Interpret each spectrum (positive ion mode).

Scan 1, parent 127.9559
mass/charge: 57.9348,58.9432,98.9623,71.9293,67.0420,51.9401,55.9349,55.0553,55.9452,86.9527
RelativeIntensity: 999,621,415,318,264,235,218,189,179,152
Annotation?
Likely inorganic or metal-containing ion.

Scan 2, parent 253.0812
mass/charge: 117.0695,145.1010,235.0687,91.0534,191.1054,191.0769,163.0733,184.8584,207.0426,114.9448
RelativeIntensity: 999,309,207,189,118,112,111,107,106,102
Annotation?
Low-mass fragments fit 117.0695 C9H9+, 91.0534 C7H7+. Possible markers: 91.0534 (benzyl or tropylium). No formula scored well. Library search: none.

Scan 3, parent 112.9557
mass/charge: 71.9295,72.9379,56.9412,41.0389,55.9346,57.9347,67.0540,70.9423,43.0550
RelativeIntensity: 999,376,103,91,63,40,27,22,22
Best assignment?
Likely inorganic or metal-containing ion.

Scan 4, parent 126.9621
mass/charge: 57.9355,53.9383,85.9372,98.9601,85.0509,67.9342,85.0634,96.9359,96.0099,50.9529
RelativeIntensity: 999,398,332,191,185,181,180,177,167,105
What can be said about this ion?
Likely inorganic or metal-containing ion.

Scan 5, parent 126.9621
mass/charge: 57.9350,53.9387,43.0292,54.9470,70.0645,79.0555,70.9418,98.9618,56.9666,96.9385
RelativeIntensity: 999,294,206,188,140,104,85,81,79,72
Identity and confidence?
Likely inorganic or metal-containing ion.

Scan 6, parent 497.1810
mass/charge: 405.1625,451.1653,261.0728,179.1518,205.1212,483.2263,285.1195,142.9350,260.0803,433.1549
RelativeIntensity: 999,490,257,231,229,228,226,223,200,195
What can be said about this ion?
No formula scored well. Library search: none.

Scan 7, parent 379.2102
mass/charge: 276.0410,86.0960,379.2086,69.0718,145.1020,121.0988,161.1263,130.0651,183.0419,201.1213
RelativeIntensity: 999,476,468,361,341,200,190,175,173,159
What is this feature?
Low-mass fragments fit 130.0651 C9H8N+, 86.0960 C5H12N+. Possible markers: 130.0651 (indole methylene), 86.0960 (leucine or isoleucine immonium). No formula scored well. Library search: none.

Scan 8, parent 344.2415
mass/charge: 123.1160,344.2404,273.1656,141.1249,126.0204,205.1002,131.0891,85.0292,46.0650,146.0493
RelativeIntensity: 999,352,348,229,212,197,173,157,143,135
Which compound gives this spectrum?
Best ion formula, uncertain: C18H34NO5+. Much of the strong signal is not assigned to this ion.

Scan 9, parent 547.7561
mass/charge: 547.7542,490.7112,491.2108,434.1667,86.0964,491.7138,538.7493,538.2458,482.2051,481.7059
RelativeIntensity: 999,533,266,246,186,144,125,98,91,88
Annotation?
Low-mass fragments fit 86.0964 C5H12N+. Possible markers: 86.0964 (leucine or isoleucine immonium). No formula scored well. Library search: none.

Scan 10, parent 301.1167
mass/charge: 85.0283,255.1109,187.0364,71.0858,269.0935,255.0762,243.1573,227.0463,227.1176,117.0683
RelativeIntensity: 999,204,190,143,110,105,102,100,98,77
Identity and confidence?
Losses from the precursor: CH2O2 to 255.1109, C2H6O to 255.0762. Best ion formula, uncertain: C16H17N2O4+.

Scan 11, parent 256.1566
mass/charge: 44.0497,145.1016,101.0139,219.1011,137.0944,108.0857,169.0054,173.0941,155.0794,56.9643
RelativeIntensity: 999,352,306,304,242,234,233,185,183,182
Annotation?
Low-mass fragments fit 44.0497 C2H6N+. No formula scored well. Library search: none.

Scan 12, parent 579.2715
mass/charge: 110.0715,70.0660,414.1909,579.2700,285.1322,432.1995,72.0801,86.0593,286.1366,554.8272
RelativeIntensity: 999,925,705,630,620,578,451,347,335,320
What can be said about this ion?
Low-mass fragments fit 86.0593 C4H8NO+, 72.0801 C4H10N+. No formula scored well. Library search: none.

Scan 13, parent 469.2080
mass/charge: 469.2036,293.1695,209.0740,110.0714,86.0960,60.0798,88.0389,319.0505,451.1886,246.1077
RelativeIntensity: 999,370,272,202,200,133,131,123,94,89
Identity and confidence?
Low-mass fragments fit 88.0389 C3H6NO2+, 86.0960 C5H12N+. Possible markers: 86.0960 (leucine or isoleucine immonium). No formula scored well. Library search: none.

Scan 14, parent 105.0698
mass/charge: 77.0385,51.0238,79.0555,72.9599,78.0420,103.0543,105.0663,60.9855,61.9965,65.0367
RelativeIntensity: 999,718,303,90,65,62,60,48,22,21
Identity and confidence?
Losses from the precursor: C2H4 to 77.0385. Best ion formula, uncertain: C8H9+. The call may need more than this one scan.

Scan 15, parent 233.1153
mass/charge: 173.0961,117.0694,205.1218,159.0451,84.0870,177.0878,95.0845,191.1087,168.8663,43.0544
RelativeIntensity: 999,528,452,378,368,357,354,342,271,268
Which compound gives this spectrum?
Losses from the precursor: CO to 205.1218. Best ion formula, uncertain: C14H17O3+. The call may need more than this one scan.

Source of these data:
Organism: Homo sapiens
Acquired on: 6545 Q-TOF LC/MS
Dataset: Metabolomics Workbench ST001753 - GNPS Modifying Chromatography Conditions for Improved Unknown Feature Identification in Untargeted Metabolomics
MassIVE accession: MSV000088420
